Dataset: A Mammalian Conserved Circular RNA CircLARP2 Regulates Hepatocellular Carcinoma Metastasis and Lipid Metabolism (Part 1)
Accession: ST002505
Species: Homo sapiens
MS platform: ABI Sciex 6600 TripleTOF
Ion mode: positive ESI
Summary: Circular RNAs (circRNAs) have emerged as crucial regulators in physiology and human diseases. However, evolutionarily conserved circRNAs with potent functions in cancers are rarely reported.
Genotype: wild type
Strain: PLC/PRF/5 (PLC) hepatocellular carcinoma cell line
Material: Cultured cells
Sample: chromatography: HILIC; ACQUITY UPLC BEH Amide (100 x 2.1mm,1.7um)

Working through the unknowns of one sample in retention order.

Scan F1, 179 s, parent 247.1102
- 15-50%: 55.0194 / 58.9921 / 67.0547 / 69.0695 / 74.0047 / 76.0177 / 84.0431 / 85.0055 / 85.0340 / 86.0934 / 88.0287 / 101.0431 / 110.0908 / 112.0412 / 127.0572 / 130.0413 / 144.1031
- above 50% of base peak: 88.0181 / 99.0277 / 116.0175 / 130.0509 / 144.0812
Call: Fragments with one fitting formula: 144.1031 C7H14NO2+, 144.0812 C10H10N+, 69.0695 C5H9+, 67.0547 C5H7+. No formula scored well. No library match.

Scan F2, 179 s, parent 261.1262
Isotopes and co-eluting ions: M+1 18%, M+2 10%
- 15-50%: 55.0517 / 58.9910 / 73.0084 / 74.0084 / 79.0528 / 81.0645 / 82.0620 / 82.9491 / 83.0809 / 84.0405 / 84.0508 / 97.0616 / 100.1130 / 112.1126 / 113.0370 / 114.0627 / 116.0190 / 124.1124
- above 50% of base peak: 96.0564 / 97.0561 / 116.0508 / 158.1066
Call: Precursor loses C6H12O6 to 81.0645. Fragments with one fitting formula: 124.1124 C8H14N+, 112.1126 C7H14N+, 100.1130 C6H14N+. No formula scored well. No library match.

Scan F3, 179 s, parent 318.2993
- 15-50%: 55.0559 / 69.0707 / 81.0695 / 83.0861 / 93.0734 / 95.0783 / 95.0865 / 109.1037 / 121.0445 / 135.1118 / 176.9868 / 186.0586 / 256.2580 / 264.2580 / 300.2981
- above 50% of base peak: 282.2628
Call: Ion formula probably C18H40NO3+. This scan alone may not settle the call. Some main peaks are unassigned, so the spectrum may be mixed.

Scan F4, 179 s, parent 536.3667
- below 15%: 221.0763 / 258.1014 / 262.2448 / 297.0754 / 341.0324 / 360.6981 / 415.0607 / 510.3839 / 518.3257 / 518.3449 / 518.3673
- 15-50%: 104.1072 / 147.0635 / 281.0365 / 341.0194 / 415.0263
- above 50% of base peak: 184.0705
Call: Ion formula probably C27H55NO7P+.

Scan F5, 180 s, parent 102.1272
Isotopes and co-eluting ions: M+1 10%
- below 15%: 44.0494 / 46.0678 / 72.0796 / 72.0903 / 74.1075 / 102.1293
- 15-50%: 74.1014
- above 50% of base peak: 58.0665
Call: Ion C6H16N+, likely [M+H]+ of C6H15N; structure open. Class: Organonitrogen compounds. This scan alone may not settle the call. Estimated probability 0.71.
Ranked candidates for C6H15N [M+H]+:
  hexylamine, CCCCCCN, p=30%
  Triethylamine, CCN(CC)CC, p=27%
  Dipropylamine, CCCNCCC, p=5%
  other, p=38%
Peak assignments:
  72.0796: C4H10N+ loss of C2H6
  58.0665: C3H8N+ loss of C3H8
  44.0494: C2H6N+ loss of C4H10

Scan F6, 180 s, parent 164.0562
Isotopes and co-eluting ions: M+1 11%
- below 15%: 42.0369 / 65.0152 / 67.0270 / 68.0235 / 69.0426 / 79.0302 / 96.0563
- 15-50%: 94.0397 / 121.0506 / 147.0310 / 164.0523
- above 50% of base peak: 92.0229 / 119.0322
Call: Best structure, with high confidence: Pterin, Nc1nc(O)c2nccnc2n1 (C6H5N5O, [M+H]+). Class: Pteridines and derivatives. Estimated probability 0.91.
Ranked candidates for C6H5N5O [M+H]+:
  Pterin, Nc1nc(O)c2nccnc2n1, p=91%
  2-imino-8-methylpurin-6-one, CC1=NC2=NC(N)=NC(=O)C2=N1, p=3%
  other, p=6%
Peak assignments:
  121.0506: C5H5N4+ loss of HNCO
  96.0563: C4H6N3+ loss of C2N2O
  94.0397: C4H4N3+ loss of C2H2N2O
  92.0229: C4H2N3+ loss of C2H4N2O

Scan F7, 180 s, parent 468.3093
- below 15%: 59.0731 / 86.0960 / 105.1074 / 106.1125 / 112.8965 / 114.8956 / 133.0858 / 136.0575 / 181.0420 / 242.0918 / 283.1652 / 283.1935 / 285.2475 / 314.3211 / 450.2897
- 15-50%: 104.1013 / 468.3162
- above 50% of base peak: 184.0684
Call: The ion is C22H47NO7P+. Some main peaks are unassigned, so the spectrum may be mixed.

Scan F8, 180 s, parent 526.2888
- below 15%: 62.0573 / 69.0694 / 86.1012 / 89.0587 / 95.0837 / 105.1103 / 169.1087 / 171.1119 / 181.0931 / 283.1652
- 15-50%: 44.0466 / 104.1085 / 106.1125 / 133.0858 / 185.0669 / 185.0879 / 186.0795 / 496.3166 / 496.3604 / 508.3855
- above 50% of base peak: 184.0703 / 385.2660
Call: Ion formula probably C27H45NO7P+. This scan alone may not settle the call. The spectrum may be mixed.
